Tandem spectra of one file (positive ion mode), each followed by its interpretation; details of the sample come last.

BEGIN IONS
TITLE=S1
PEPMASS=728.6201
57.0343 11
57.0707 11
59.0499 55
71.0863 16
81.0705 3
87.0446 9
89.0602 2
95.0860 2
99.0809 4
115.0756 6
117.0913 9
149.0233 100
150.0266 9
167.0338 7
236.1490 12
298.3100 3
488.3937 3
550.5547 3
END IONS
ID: Low-mass fragments fit 117.0913 C6H13O2+, 115.0756 C6H11O2+, 87.0446 C4H7O2+, 71.0863 C5H11+, 59.0499 C3H7O+, 57.0707 C4H9+, 57.0343 C3H5O+. No confident formula. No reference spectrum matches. RT = 55.7 min

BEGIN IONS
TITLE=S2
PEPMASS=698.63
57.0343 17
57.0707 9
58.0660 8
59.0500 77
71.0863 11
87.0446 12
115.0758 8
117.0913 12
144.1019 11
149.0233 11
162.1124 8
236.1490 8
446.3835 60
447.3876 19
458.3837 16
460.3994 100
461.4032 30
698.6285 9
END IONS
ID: Low-mass fragments fit 117.0913 C6H13O2+, 115.0758 C6H11O2+, 87.0446 C4H7O2+, 71.0863 C5H11+, 59.0500 C3H7O+, 58.0660 C3H8N+, 57.0343 C3H5O+. No confident formula. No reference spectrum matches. RT = 55.6 min

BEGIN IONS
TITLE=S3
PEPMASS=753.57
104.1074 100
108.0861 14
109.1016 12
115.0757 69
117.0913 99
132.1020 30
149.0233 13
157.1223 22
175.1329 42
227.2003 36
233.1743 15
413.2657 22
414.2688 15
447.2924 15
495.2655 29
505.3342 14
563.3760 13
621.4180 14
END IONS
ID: Low-mass fragments fit 117.0913 C6H13O2+, 115.0757 C6H11O2+, 109.1016 C8H13+, 104.1074 C5H14NO+. No confident formula. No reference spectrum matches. RT = 55.6 min

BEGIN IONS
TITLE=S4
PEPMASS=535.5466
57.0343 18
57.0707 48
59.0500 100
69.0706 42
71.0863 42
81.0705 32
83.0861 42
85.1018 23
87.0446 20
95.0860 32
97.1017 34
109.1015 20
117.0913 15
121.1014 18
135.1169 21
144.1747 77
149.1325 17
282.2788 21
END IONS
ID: Low-mass fragments fit 149.1325 C11H17+, 144.1747 C9H22N+, 135.1169 C10H15+, 121.1014 C9H13+, 117.0913 C6H13O2+, 109.1015 C8H13+, 97.1017 C7H13+, 95.0860 C7H11+, 87.0446 C4H7O2+, 85.1018 C6H13+, 83.0861 C6H11+, 81.0705 C6H9+, 71.0863 C5H11+, 69.0706 C5H9+, 59.0500 C3H7O+, 57.0707 C4H9+, 57.0343 C3H5O+. No confident formula. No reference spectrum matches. RT = 55.7 min

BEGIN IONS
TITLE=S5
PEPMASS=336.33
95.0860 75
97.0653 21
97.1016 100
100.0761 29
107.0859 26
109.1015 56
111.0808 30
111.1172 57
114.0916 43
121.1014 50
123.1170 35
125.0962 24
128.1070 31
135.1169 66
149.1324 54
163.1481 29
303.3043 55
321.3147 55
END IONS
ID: Low-mass fragments fit 135.1169 C10H15+, 125.0962 C8H13O+, 123.1170 C9H15+, 121.1014 C9H13+, 114.0916 C6H12NO+, 111.1172 C8H15+, 111.0808 C7H11O+, 109.1015 C8H13+, 107.0859 C8H11+, 100.0761 C5H10NO+, 97.1016 C7H13+, 97.0653 C6H9O+, 95.0860 C7H11+. No confident formula. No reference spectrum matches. RT = 55.5 min

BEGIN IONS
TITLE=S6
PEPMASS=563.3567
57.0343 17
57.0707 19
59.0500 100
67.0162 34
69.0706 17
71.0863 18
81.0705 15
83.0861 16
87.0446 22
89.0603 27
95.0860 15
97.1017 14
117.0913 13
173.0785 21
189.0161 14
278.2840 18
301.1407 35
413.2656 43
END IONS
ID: Low-mass fragments fit 117.0913 C6H13O2+, 97.1017 C7H13+, 95.0860 C7H11+, 89.0603 C4H9O2+, 87.0446 C4H7O2+, 83.0861 C6H11+, 81.0705 C6H9+, 71.0863 C5H11+, 69.0706 C5H9+, 59.0500 C3H7O+, 57.0707 C4H9+, 57.0343 C3H5O+. No confident formula. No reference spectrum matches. RT = 55.5 min

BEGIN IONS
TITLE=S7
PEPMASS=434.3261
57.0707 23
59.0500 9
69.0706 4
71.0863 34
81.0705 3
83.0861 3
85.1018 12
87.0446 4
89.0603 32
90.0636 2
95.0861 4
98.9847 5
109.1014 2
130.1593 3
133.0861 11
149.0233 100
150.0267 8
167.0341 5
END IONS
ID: Low-mass fragments fit 89.0603 C4H9O2+, 85.1018 C6H13+, 71.0863 C5H11+, 59.0500 C3H7O+. No confident formula. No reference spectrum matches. RT = 55.6 min

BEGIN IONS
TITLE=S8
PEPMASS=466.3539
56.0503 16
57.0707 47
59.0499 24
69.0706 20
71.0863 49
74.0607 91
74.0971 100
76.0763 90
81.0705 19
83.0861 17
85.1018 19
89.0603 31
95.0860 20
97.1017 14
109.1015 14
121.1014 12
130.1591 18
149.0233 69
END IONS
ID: Low-mass fragments fit 130.1591 C8H20N+, 121.1014 C9H13+, 109.1015 C8H13+, 97.1017 C7H13+, 95.0860 C7H11+, 89.0603 C4H9O2+, 85.1018 C6H13+, 83.0861 C6H11+, 81.0705 C6H9+, 76.0763 C3H10NO+, 74.0971 C4H12N+, 74.0607 C3H8NO+, 71.0863 C5H11+, 69.0706 C5H9+, 59.0499 C3H7O+, 57.0707 C4H9+, 56.0503 C3H6N+. No confident formula. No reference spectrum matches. RT = 55.6 min

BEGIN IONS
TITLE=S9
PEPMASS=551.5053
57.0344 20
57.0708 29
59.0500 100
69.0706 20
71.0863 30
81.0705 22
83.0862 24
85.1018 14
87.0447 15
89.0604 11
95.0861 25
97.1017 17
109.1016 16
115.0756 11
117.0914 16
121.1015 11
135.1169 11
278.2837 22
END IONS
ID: Low-mass fragments fit 135.1169 C10H15+, 121.1015 C9H13+, 117.0914 C6H13O2+, 115.0756 C6H11O2+, 109.1016 C8H13+, 97.1017 C7H13+, 95.0861 C7H11+, 89.0604 C4H9O2+, 87.0447 C4H7O2+, 85.1018 C6H13+, 83.0862 C6H11+, 81.0705 C6H9+, 71.0863 C5H11+, 69.0706 C5H9+, 59.0500 C3H7O+. No confident formula. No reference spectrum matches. RT = 55.6 min

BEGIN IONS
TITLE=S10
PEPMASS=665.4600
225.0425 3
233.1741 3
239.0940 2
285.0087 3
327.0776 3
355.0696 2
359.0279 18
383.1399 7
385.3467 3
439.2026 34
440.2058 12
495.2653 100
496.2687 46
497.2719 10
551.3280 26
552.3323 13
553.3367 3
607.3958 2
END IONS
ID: Ion formula probably C42H64O4P+. What was isolated is the M+2 isotope of that ion. RT = 55.5 min

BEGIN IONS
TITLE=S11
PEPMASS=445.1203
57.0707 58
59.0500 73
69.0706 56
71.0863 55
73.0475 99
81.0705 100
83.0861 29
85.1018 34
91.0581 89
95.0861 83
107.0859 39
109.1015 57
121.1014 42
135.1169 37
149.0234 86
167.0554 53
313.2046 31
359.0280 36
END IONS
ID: Low-mass fragments fit 135.1169 C10H15+, 121.1014 C9H13+, 109.1015 C8H13+, 107.0859 C8H11+, 95.0861 C7H11+, 85.1018 C6H13+, 83.0861 C6H11+, 81.0705 C6H9+, 71.0863 C5H11+, 69.0706 C5H9+, 59.0500 C3H7O+, 57.0707 C4H9+. No confident formula. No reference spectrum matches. RT = 55.6 min

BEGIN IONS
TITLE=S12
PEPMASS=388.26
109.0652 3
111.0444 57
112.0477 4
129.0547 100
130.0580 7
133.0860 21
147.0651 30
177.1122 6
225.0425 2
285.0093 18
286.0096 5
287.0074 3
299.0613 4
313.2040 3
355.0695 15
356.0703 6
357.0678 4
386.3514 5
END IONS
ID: Low-mass fragments fit 129.0547 C6H9O3+, 111.0444 C6H7O2+. No confident formula. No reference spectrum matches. RT = 55.5 min

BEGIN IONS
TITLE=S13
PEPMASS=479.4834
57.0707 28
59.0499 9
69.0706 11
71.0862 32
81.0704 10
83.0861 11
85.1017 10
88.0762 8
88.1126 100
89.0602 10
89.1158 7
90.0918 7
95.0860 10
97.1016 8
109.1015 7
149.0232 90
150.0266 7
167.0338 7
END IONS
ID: Low-mass fragments fit 109.1015 C8H13+, 97.1016 C7H13+, 95.0860 C7H11+, 90.0918 C4H12NO+, 89.0602 C4H9O2+, 88.1126 C5H14N+, 88.0762 C4H10NO+, 85.1017 C6H13+, 83.0861 C6H11+, 81.0704 C6H9+, 71.0862 C5H11+, 69.0706 C5H9+, 59.0499 C3H7O+, 57.0707 C4H9+. No confident formula. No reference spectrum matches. RT = 55.5 min

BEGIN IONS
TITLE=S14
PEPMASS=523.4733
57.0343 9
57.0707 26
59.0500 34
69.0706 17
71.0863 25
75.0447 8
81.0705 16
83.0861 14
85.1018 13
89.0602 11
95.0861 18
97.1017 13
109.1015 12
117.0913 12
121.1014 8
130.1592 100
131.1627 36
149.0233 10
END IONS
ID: Low-mass fragments fit 130.1592 C8H20N+, 121.1014 C9H13+, 117.0913 C6H13O2+, 109.1015 C8H13+, 97.1017 C7H13+, 95.0861 C7H11+, 89.0602 C4H9O2+, 85.1018 C6H13+, 83.0861 C6H11+, 81.0705 C6H9+, 75.0447 C3H7O2+, 71.0863 C5H11+, 69.0706 C5H9+, 59.0500 C3H7O+, 57.0707 C4H9+, 57.0343 C3H5O+. No confident formula. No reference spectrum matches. RT = 55.7 min

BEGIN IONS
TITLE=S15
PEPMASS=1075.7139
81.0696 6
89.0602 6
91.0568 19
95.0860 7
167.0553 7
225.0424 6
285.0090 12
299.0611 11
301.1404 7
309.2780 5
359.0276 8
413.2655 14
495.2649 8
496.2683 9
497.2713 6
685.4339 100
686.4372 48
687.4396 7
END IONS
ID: Low-mass fragments fit 95.0860 C7H11+, 89.0602 C4H9O2+. No confident formula. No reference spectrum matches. RT = 55.6 min

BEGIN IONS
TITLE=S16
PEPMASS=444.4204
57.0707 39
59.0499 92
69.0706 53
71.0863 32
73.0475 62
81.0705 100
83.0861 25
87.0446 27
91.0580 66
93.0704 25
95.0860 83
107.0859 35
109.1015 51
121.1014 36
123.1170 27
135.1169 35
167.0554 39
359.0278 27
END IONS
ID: Low-mass fragments fit 135.1169 C10H15+, 123.1170 C9H15+, 121.1014 C9H13+, 109.1015 C8H13+, 107.0859 C8H11+, 95.0860 C7H11+, 93.0704 C7H9+, 87.0446 C4H7O2+, 83.0861 C6H11+, 81.0705 C6H9+, 71.0863 C5H11+, 69.0706 C5H9+, 59.0499 C3H7O+, 57.0707 C4H9+. No confident formula. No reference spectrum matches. RT = 55.7 min

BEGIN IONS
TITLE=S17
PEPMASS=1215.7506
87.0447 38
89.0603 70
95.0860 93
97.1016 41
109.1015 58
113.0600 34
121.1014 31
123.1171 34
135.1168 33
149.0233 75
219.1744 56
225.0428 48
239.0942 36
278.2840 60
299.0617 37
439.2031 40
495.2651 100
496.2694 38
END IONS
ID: Low-mass fragments fit 135.1168 C10H15+, 123.1171 C9H15+, 121.1014 C9H13+, 113.0600 C6H9O2+, 109.1015 C8H13+, 97.1016 C7H13+, 95.0860 C7H11+, 89.0603 C4H9O2+, 87.0447 C4H7O2+. No confident formula. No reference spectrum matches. RT = 55.7 min

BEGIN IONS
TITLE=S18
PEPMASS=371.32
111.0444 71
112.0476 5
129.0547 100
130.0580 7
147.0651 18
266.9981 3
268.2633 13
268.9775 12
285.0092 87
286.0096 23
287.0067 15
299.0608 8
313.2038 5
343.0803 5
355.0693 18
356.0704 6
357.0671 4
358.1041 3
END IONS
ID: Reads as siloxane background ion. A better scan would help confirm this. (p = 0.93). RT = 55.5 min

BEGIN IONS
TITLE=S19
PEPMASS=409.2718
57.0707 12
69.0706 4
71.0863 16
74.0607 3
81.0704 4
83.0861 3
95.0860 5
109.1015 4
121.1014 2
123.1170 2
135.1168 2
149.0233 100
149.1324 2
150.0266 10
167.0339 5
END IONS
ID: Low-mass fragments fit 71.0863 C5H11+, 57.0707 C4H9+. No confident formula. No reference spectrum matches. RT = 55.7 min

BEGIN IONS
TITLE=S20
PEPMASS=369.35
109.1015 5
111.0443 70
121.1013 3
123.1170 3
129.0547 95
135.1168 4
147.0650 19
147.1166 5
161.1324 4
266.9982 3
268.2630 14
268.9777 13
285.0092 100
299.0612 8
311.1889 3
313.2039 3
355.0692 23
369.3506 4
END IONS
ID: Reads as siloxane background ion. (p = 0.95). RT = 55.6 min

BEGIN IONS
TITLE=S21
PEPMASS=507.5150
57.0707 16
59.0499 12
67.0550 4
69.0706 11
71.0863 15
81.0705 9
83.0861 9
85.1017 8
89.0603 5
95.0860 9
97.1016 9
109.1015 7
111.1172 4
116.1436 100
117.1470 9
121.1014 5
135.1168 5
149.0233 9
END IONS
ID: Low-mass fragments fit 135.1168 C10H15+, 121.1014 C9H13+, 116.1436 C7H18N+, 109.1015 C8H13+, 97.1016 C7H13+, 95.0860 C7H11+, 85.1017 C6H13+, 83.0861 C6H11+, 81.0705 C6H9+, 71.0863 C5H11+, 69.0706 C5H9+, 59.0499 C3H7O+, 57.0707 C4H9+. No confident formula. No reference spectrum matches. RT = 55.5 min

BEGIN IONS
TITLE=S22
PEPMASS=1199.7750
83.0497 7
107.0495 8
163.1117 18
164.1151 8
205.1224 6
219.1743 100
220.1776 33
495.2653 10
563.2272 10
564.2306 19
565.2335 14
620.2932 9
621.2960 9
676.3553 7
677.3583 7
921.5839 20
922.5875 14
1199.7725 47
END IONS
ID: Low-mass fragments fit 107.0495 C7H7O+, 83.0497 C5H7O+. No confident formula. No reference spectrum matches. RT = 55.7 min

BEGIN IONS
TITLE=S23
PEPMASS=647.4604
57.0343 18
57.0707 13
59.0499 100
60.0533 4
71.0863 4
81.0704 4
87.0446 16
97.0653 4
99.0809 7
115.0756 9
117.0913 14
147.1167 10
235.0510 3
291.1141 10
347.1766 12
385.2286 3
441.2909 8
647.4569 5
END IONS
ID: Low-mass fragments fit 117.0913 C6H13O2+, 115.0756 C6H11O2+, 99.0809 C6H11O+, 87.0446 C4H7O2+, 59.0499 C3H7O+, 57.0707 C4H9+, 57.0343 C3H5O+. No confident formula. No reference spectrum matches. RT = 55.6 min

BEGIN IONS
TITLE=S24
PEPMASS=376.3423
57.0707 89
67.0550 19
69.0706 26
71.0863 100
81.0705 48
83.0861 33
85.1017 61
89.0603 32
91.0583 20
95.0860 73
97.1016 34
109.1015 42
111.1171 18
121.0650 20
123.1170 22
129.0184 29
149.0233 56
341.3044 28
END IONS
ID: Low-mass fragments fit 123.1170 C9H15+, 121.0650 C8H9O+, 111.1171 C8H15+, 109.1015 C8H13+, 97.1016 C7H13+, 95.0860 C7H11+, 89.0603 C4H9O2+, 85.1017 C6H13+, 83.0861 C6H11+, 81.0705 C6H9+, 71.0863 C5H11+, 69.0706 C5H9+, 67.0550 C5H7+, 57.0707 C4H9+. No confident formula. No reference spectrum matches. RT = 55.7 min

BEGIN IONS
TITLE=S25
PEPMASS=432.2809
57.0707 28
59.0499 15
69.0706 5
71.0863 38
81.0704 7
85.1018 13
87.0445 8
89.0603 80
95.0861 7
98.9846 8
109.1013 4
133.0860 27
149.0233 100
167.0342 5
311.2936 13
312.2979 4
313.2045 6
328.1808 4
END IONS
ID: Low-mass fragments fit 95.0861 C7H11+, 89.0603 C4H9O2+, 87.0445 C4H7O2+, 85.1018 C6H13+, 81.0704 C6H9+, 71.0863 C5H11+, 69.0706 C5H9+, 59.0499 C3H7O+, 57.0707 C4H9+. No confident formula. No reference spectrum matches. RT = 55.5 min

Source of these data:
Species: Theonella swinhoei
Acquired on: Q Exactive
Study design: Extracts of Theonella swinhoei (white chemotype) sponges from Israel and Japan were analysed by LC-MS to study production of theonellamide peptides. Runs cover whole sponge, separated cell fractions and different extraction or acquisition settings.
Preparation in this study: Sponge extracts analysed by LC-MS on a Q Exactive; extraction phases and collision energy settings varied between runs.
Data set: Theonella swinhoei (white chemotype)
